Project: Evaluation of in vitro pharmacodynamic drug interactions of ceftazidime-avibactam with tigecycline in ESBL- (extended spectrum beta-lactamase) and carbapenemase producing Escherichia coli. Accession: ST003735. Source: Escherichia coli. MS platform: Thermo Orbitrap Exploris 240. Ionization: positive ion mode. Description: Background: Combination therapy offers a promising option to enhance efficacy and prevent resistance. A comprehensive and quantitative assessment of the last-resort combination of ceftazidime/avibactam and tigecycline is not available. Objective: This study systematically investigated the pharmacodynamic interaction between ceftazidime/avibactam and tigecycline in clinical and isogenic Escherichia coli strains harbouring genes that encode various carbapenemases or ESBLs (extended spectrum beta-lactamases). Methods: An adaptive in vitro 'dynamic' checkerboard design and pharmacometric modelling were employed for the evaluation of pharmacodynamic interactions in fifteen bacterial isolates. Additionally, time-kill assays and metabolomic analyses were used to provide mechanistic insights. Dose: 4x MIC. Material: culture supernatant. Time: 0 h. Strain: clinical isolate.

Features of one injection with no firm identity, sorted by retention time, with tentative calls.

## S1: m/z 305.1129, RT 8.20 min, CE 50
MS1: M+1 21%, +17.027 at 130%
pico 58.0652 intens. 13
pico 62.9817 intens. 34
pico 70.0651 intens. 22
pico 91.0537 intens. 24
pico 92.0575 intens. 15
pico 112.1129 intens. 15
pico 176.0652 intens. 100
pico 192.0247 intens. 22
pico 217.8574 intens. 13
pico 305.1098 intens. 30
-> Composition C15H17N2O5+; not identified further. This scan alone may not settle the call. Much of the strong signal is not assigned to this ion.

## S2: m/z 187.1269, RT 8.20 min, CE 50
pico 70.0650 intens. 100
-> Ion C8H16N3O2+, likely [M+H]+ of C8H15N3O2; structure open. What was isolated is the M+1 isotope of that ion. (p = 0.79) The spectrum may be mixed.

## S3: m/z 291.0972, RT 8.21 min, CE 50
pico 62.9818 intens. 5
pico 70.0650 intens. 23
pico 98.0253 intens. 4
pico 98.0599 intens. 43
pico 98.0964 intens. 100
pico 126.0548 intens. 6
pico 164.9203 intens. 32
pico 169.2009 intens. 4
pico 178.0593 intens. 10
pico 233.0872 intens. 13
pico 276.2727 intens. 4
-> Composition C14H15N2O5+; not identified further. This scan alone may not settle the call. The spectrum may be mixed.

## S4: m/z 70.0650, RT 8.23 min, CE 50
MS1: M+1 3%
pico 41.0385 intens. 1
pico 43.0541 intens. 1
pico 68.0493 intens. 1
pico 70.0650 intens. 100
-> Mass differences fit HCN to 43.0541. Peaks explained: 43.0541 C3H7+, 41.0385 C3H5+. Composition C4H8N+; not identified further. Possibly formed in the source. (p = 0.99)

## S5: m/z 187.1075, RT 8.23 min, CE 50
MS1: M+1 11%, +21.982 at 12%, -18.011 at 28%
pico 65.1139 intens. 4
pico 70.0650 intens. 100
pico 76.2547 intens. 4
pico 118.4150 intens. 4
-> Ion C8H15N2O3+, likely [M+H]+ of C8H14N2O3; structure open. This scan alone may not settle the call. (p = 0.78).
Candidates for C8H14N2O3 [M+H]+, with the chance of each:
- Alanyl-proline, CC(N)C(=O)N1CCCC1C(=O)O: 29%
- Methyl prolylglycinate, COC(=O)CNC(=O)C1CCCN1: 4%
- something else: 67%

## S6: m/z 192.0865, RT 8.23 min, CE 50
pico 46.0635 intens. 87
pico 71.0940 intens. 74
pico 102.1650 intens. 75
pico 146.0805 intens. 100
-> Mass differences fit CH2O2 to 146.0805. Ion C7H14NO5+, likely [M+H]+ of C7H13NO5; structure open. Much of the strong signal is not assigned to this ion.

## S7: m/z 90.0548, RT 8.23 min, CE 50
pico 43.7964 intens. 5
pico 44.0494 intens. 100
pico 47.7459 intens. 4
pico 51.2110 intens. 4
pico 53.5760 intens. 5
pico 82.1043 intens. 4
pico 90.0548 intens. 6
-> Mass differences fit CH2O2 to 44.0494. [M+H]+ of C3H7NO2; best candidate, uncertain: Alanine, CC(N)C(=O)O. Class: Carboxylic acids and derivatives. (p = 0.51).
Candidates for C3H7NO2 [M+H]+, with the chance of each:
- Alanine, CC(N)C(=O)O: 51%
- Sarcosine, CNCC(=O)O: 13%
- something else: 36%

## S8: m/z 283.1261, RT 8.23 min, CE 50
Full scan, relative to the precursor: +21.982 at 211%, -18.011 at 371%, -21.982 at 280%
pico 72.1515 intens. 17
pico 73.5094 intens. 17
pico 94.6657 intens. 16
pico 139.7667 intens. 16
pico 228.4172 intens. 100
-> Composition C11H20N2NaO5+; not identified further. This scan alone may not settle the call. Much of the strong signal is not assigned to this ion.

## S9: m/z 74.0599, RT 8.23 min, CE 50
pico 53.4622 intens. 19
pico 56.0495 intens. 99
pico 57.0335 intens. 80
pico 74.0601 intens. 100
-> Mass differences fit NH3 to 57.0335, H2O to 56.0495. Fragment formulas: 57.0335 C3H5O+, 56.0495 C3H6N+. Ion C3H8NO+, likely [M+H]+ of C3H7NO; structure open. (p = 0.89).
Candidates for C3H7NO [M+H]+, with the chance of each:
- Aminoacetone, CC(=O)CN: 39%
- Propanamide, CCC(N)=O: 9%
- 2-aminoprop-2-en-1-ol, C=C(N)CO: 3%
- something else: 49%

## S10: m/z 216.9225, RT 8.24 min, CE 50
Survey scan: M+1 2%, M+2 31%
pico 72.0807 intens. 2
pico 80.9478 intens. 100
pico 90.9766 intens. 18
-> Probably not a sample metabolite as such: salt cluster ion, C2O2ClF3Na3+. (p = 0.97)

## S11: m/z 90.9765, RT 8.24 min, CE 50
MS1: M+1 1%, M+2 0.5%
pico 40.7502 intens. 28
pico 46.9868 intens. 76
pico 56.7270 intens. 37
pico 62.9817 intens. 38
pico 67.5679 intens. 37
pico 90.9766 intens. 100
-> Reads as inorganic or metal-containing ion. This scan alone may not settle the call. (p = 0.78)

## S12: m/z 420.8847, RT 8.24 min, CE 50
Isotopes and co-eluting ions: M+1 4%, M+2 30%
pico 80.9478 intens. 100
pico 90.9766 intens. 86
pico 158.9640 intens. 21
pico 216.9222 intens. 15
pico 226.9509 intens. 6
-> Reads as inorganic or metal-containing ion. (p = 0.80)

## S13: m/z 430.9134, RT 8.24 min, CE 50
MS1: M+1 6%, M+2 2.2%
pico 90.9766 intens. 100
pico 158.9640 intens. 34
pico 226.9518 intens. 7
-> Probably not a sample metabolite as such: salt cluster ion, C6H6O12Na7+. (p = 0.84)

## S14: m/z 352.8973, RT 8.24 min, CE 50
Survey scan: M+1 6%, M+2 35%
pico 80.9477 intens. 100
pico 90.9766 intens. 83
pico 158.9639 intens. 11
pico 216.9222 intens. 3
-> Reads as inorganic or metal-containing ion. (p = 0.80)

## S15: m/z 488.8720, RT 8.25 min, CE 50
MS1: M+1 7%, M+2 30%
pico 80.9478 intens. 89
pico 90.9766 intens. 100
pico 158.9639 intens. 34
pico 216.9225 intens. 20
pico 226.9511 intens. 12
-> Reads as inorganic or metal-containing ion. (p = 0.80)
